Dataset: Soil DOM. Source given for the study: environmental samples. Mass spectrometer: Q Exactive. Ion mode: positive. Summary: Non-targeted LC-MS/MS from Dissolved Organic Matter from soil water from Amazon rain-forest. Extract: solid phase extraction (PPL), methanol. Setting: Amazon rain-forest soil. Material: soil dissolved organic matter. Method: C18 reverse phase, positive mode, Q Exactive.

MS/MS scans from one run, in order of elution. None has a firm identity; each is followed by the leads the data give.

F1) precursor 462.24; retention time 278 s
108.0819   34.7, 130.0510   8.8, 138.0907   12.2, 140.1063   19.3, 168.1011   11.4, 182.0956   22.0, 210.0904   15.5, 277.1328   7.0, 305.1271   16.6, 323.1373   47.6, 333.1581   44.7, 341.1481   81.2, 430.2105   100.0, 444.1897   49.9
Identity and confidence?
By mass alone: 140.1063 C8H14NO+, 138.0907 C8H12NO+. No confident formula. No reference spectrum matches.

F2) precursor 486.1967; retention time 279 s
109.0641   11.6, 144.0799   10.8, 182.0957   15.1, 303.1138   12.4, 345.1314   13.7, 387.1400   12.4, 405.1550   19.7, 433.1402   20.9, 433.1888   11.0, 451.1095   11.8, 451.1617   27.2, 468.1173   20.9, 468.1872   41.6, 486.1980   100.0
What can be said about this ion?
By mass alone: 144.0799 C10H10N+, 109.0641 C7H9O+. No confident formula. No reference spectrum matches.

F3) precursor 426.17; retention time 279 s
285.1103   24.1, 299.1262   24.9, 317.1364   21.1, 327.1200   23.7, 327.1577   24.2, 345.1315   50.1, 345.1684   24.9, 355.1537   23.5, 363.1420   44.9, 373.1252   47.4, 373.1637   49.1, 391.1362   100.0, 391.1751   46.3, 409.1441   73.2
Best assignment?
No confident formula. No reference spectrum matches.

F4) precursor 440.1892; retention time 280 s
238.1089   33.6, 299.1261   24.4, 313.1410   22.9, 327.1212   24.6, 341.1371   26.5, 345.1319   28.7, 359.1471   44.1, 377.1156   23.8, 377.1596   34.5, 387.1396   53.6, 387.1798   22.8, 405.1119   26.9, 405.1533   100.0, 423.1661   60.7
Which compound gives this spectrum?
No confident formula. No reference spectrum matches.

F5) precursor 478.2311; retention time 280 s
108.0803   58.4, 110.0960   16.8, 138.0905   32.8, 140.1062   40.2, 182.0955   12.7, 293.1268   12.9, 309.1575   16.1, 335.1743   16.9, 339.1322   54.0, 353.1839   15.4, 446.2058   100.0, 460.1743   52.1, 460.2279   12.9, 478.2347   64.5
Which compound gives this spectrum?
By mass alone: 140.1062 C8H14NO+, 138.0905 C8H12NO+, 110.0960 C7H12N+, 108.0803 C7H10N+. No confident formula. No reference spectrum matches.

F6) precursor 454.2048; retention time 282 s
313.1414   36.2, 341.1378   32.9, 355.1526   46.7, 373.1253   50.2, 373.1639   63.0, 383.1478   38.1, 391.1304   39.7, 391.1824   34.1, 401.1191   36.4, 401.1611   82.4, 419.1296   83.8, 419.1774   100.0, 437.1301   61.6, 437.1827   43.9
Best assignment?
No confident formula. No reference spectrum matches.

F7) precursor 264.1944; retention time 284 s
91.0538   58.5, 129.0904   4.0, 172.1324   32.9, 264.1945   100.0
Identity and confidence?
By mass alone: 172.1324 C9H18NO2+, 129.0904 C7H13O2+, 91.0538 C7H7+. Commonly read as 91.0538 (benzyl or tropylium), though other structures fit. No confident formula. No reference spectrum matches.

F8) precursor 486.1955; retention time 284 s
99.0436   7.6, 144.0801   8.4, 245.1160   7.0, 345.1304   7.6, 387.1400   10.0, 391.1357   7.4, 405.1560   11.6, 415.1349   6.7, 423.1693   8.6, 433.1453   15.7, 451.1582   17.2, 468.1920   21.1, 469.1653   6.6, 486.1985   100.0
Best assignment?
By mass alone: 144.0801 C10H10N+, 99.0436 C5H7O2+. No confident formula. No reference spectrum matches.

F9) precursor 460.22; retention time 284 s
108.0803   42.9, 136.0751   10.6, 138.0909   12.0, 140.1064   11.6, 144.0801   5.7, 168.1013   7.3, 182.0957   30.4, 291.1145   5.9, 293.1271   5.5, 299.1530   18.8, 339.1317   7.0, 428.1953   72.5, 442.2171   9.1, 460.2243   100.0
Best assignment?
By mass alone: 168.1013 C9H14NO2+, 144.0801 C10H10N+, 140.1064 C8H14NO+, 138.0909 C8H12NO+, 136.0751 C8H10NO+, 108.0803 C7H10N+. No confident formula. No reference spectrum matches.

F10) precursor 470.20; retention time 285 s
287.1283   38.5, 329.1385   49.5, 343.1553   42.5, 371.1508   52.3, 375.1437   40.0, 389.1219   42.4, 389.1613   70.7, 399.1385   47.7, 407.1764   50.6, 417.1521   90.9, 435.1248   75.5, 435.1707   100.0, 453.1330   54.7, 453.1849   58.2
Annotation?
No confident formula. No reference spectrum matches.

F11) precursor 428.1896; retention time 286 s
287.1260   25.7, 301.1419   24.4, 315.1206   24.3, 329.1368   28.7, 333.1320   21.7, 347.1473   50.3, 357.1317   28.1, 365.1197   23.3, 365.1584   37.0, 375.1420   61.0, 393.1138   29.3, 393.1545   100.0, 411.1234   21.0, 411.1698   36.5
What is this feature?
No confident formula. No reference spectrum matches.

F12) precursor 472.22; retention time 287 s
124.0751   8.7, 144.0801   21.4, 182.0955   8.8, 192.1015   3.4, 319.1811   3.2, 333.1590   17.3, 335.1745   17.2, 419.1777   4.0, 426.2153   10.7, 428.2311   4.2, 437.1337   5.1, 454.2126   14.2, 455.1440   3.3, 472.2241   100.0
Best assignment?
By mass alone: 144.0801 C10H10N+, 124.0751 C7H10NO+. No confident formula. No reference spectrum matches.

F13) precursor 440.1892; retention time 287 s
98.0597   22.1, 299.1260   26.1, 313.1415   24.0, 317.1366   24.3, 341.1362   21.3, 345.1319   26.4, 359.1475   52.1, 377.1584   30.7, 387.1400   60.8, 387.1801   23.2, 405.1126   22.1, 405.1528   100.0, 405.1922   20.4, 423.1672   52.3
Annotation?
By mass alone: 98.0597 C5H8NO+. No confident formula. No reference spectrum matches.

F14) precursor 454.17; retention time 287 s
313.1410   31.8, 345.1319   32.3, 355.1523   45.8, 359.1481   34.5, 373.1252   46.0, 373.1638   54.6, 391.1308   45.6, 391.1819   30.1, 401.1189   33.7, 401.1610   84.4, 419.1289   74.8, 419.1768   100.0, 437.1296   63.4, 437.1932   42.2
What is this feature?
No confident formula. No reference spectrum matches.

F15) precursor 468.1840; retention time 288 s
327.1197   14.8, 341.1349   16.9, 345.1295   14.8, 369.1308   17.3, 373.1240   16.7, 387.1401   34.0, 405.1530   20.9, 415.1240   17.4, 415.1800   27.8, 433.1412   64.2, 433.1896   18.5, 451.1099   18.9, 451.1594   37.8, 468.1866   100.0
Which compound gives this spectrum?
Likely metal adduct ion.
